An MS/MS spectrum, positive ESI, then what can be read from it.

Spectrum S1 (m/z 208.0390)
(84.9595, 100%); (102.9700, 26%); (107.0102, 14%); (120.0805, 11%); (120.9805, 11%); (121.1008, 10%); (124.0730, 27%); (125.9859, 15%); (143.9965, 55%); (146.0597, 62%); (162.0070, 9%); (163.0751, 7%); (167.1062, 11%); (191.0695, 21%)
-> Reads as calcium adduct ion (CaC7H10N3O2+). Eluted at 0.7 min.

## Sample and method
Organism: Alternaria
Instrument: Q Exactive
Method: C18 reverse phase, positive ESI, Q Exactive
Time: 3 weeks
Extract: ethyl acetate
Material: fungal culture extract
Project: Chemical and Genetic Fungal Diversity
Accession: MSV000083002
